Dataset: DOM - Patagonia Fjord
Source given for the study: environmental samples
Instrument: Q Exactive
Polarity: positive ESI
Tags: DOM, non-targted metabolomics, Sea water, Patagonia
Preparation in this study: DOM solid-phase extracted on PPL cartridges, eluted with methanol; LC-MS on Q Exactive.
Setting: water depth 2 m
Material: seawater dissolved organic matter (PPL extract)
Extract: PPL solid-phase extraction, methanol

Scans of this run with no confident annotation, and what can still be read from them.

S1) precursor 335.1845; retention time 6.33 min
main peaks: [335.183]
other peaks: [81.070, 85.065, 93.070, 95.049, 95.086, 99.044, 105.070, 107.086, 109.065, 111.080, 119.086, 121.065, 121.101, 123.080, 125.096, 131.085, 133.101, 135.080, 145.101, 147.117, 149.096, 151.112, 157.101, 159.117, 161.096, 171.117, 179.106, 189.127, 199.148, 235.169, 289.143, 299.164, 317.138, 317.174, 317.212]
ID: Best ion formula, uncertain: C17H28NaO5+. This ion alone may not settle the call. Estimated probability 0.69.

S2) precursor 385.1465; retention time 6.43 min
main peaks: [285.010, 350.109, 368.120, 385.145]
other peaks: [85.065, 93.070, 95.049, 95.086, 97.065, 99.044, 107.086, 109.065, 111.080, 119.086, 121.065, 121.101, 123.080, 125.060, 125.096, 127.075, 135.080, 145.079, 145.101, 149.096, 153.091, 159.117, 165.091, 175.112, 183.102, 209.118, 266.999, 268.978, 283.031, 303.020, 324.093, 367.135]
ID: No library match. Formula: undetermined. Precursor loses NH3 to 368.120, H2O + NH3 to 350.109.

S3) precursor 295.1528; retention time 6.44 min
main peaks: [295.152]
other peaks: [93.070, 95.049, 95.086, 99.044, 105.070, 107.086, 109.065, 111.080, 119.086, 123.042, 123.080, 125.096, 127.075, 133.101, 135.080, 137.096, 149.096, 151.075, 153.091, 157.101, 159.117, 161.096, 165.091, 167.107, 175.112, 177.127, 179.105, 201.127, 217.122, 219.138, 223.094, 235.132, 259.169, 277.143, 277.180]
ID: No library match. Ranked ion formulas (unconfirmed): C14H24NaO5+ (score 0.14, explains 96%). Precursor loses C2H4O2 to 235.132. Small ions: 167.107 C10H15O2+, 159.117 C12H15+, 125.096 C8H13O+, 119.086 C9H11+, 111.080 C7H11O+, 109.065 C7H9O+, 99.044 C5H7O2+, 93.070 C7H9+.

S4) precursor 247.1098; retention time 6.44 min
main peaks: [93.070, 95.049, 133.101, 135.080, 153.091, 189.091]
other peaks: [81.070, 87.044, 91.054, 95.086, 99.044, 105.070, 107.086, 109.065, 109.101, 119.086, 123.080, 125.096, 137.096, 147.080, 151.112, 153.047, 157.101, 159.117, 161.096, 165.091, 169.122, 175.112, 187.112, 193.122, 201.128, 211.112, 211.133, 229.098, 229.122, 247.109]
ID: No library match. Ranked ion formulas (unconfirmed): C11H20O4P+ (score 0.33, explains 80%). Small ions: 165.091 C10H13O2+, 153.091 C9H13O2+, 151.112 C10H15O+, 109.065 C7H9O+, 107.086 C8H11+, 99.044 C5H7O2+, 95.049 C6H7O+, 93.070 C7H9+.

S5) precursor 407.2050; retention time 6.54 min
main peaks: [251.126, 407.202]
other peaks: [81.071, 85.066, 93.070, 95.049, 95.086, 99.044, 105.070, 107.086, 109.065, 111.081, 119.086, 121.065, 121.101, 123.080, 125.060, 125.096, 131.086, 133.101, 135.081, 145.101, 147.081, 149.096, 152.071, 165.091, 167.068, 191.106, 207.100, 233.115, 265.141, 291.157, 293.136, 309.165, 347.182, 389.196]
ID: Ion C20H32NaO7+, likely [M+Na]+ of C20H32O7; structure open. A better scan would help confirm this. Estimated probability 0.85.

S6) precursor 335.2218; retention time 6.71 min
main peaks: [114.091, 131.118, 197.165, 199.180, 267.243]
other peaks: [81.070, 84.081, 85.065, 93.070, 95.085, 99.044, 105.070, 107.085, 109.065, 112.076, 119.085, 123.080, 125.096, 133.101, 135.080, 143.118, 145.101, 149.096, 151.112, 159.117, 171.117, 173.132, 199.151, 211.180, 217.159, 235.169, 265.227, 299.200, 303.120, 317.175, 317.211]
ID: The ion is C20H31O4+. A better scan would help confirm this. Some main peaks are unassigned, so the spectrum may be mixed.

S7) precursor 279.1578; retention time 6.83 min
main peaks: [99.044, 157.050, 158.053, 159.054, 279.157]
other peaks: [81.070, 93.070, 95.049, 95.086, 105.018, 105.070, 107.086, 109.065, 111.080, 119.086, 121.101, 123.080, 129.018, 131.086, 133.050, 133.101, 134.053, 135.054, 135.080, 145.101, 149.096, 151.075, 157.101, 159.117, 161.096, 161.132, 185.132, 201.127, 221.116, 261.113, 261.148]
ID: Best ion formula, uncertain: C14H24NaO4+. A better scan would help confirm this. Estimated probability 0.65.

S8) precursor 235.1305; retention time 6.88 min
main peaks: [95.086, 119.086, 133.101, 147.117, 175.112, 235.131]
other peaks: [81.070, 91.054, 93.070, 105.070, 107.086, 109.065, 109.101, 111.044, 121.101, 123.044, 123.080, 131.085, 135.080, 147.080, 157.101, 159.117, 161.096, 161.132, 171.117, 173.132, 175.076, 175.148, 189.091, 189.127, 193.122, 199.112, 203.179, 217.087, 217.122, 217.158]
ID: Best ion formula, uncertain: C12H20NaO3+. Estimated probability 0.78.

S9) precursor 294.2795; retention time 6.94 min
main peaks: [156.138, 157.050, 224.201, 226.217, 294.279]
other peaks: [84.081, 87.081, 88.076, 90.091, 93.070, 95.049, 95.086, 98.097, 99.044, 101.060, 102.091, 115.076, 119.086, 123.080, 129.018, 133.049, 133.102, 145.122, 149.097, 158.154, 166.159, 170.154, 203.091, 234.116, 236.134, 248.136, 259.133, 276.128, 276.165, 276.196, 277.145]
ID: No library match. Formula: undetermined. Precursor loses C5H8 to 226.217. Small ions: 170.154 C10H20NO+, 166.159 C11H20N+, 158.154 C9H20NO+, 156.138 C9H18NO+, 102.091 C5H12NO+, 90.091 C4H12NO+, 87.081 C5H11O+, 84.081 C5H10N+. Possible markers: 84.081 (lysine or pipecolate immonium).

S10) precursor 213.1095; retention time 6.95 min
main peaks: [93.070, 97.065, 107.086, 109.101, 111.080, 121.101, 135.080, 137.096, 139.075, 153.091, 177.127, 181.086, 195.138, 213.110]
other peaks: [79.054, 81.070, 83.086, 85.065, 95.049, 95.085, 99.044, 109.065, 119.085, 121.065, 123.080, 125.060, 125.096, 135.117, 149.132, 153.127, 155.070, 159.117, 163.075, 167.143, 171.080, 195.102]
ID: Best ion formula, uncertain: C9H18NaO4+. Estimated probability 0.64.

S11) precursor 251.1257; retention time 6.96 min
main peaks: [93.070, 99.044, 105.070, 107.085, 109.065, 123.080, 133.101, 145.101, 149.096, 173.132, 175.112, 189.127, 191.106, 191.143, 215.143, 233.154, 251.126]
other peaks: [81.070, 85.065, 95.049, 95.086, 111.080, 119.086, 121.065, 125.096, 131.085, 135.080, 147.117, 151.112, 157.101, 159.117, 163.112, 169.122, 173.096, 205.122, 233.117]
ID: Ion C12H20NaO4+, likely [M+Na]+ of C12H20O4; structure open. Estimated probability 0.85.

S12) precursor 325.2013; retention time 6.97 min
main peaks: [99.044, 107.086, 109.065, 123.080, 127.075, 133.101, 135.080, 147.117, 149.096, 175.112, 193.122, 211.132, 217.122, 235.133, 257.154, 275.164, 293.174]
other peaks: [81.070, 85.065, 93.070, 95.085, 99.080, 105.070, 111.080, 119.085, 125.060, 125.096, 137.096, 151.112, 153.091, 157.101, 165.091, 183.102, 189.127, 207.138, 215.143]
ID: Best ion formula, uncertain: C18H29O5+. Estimated probability 0.82.

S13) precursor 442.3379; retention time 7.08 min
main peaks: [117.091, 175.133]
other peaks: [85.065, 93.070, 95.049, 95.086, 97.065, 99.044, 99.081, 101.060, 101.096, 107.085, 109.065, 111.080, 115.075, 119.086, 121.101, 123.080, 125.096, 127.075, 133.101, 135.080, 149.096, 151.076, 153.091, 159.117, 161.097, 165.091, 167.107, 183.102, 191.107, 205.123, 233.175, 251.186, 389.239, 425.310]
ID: Likely PPG (7), CC(O)COC(C)COC(C)COC(C)COC(C)COC(C)COC(C)CO or a close isomer (C21H44O8, [M+NH4]+). Estimated probability 0.79.
Ranked candidates for C21H44O8 [M+NH4]+: PPG (7), CC(O)COC(C)COC(C)COC(C)COC(C)COC(C)COC(C)CO (0.43); OCCCOCCCOCCCOCCCOCCCOCCCOCCCO (0.10); CC(O)COCC(C)OCC(C)OCC(C)OCC(C)OCC(C)OCC(C)O (0.07); none of these (0.40)

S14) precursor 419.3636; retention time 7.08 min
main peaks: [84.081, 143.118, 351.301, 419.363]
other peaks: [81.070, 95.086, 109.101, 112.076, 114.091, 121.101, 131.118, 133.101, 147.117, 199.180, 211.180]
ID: Main product ions: 351.301 C21H39N2O2+, 211.180 C12H23N2O+, 143.118 C7H15N2O+, 131.118 C6H15N2O+, 114.091 C6H12NO+, 84.081 C5H10N+. Ion C26H47N2O2+, likely [M+H]+ of C26H46N2O2; structure open. Estimated probability 0.77.

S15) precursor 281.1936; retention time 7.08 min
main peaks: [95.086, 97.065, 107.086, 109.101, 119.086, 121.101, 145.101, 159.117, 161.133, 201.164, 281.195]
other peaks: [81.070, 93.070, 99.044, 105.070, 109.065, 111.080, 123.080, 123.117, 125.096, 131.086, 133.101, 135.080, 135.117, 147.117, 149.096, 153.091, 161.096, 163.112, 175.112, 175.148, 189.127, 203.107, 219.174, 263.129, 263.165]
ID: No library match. Ranked ion formulas (unconfirmed): C17H29OS+ (score 0.34, explains 96%). Small ions: 161.133 C12H17+, 119.086 C9H11+, 109.101 C8H13+, 107.086 C8H11+, 105.070 C8H9+, 97.065 C6H9O+, 95.086 C7H11+, 81.070 C6H9+.
